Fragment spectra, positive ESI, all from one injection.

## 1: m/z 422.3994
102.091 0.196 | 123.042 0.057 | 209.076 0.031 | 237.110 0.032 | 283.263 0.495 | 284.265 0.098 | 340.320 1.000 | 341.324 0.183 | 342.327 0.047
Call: Formula candidates: C27H52NO2+, score 0.83. If right, neutral C27H51NO2, [M+H]+. If C27H52NO2+: fragments: 340.320 C21H42NO2+, 283.263 C18H35O2+, 102.091 C5H12NO+. Retention 5.5 min.

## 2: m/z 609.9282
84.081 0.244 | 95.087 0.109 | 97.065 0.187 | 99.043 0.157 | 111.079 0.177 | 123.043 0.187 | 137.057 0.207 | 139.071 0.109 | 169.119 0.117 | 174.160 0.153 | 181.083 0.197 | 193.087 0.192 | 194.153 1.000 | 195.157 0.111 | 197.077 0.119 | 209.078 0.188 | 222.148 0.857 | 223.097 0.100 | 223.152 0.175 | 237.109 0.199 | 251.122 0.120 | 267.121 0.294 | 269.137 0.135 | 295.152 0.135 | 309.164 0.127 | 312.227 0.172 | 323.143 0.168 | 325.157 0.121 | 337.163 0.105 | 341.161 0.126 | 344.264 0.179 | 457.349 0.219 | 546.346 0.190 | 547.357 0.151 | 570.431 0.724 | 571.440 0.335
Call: Small ions: 174.160 C8H20N3O+, 97.065 C6H9O+, 84.081 C5H10N+. Retention 4.9 min.

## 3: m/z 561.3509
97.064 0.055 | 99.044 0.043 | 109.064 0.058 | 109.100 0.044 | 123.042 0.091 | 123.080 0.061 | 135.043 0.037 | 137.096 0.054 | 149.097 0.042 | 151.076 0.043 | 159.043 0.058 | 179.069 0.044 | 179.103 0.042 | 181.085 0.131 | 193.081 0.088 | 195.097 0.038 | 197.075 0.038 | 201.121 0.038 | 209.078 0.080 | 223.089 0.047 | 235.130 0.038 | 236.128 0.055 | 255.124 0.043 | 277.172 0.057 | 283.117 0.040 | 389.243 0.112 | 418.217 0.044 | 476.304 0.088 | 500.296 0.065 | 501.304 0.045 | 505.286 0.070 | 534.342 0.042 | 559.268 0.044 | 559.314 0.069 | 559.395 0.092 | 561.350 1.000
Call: Precursor loses C4H8 to 505.286. Small ions: 123.080 C8H11O+, 109.064 C7H9O+, 97.064 C6H9O+. Retention 5.9 min.

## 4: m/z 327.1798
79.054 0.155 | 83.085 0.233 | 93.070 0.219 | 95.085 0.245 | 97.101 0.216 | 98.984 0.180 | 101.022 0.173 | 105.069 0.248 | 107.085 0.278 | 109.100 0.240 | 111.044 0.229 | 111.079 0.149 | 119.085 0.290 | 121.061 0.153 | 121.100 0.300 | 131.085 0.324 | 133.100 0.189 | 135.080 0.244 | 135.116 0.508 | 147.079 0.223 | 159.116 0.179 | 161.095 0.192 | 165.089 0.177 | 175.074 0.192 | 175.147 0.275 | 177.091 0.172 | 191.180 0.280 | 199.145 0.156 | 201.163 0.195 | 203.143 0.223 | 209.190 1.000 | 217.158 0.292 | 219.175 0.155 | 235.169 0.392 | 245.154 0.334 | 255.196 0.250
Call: Likely formula C17H26O6 ([M+H]+, ion C17H27O6+). Retention 4.4 min.
Ranked candidates for C17H26O6 [M+H]+: 2-(1-carboxyundec-10-enyl)-5-oxooxolane-2-carboxylic acid, C=CCCCCCCCCC(C(=O)O)C1(C(=O)O)CCC(=O)O1 0.16; not listed 0.84

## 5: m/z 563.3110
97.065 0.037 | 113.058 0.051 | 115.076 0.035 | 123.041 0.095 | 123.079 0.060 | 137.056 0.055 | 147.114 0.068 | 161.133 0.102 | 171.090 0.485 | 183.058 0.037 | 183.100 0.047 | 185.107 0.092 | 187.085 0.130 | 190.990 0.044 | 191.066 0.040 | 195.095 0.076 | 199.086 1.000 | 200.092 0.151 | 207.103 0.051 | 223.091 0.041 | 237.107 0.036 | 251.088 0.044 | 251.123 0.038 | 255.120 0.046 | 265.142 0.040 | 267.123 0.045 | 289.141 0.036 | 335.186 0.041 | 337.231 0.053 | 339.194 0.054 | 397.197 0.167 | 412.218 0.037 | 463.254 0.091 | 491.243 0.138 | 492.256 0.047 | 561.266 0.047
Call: [M+H]+ of C33H42N2O6; probably Teraspiridole A, CC(=O)OC1CC2C(C)(C)OC(=O)C=CC2(C)C2CCC3(C)OC4(CC3C12C)c1ccccc1N1C(=O)C(C)NC14 or a near isomer. Class: Naphthofurans. Retention 4.5 min.
Ranked candidates for C33H42N2O6 [M+H]+: Teraspiridole A, CC(=O)OC1CC2C(C)(C)OC(=O)C=CC2(C)C2CCC3(C)OC4(CC3C12C)c1ccccc1N1C(=O)C(C)NC14 0.45; not listed 0.55

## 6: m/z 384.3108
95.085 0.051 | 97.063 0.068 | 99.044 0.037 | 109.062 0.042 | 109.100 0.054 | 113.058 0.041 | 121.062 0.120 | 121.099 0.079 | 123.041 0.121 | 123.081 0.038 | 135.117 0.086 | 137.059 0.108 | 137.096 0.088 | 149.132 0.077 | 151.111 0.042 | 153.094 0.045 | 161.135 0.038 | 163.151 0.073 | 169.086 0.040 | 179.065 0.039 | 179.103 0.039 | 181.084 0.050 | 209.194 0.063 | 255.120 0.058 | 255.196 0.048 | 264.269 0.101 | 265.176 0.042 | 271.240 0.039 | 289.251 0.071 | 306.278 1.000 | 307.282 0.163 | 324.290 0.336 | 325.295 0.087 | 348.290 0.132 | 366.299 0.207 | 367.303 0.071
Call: Precursor loses H2O to 366.299. Small ions: 149.132 C11H17+, 137.096 C9H13O+, 135.117 C10H15+. Retention 4.5 min.

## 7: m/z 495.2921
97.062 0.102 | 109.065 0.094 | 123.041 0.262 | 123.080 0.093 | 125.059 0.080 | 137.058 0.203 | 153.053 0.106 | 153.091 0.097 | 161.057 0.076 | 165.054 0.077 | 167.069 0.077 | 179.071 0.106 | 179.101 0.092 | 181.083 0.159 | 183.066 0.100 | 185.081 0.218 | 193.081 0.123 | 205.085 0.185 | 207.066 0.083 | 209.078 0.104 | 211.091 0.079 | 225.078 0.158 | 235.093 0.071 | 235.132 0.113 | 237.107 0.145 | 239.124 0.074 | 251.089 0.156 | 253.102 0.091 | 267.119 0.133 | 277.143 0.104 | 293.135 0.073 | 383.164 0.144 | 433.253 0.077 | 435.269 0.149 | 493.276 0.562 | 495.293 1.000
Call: Precursor loses C2H4O2 to 435.269. Small ions: 153.091 C9H13O2+, 123.080 C8H11O+, 109.065 C7H9O+. Retention 5.9 min.

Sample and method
Instrument: impact HD
Preparation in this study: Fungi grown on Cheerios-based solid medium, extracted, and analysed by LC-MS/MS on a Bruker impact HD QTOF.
Sample: material: fungal culture extract; run type: medium control; medium: Cheerios-based medium
Dataset: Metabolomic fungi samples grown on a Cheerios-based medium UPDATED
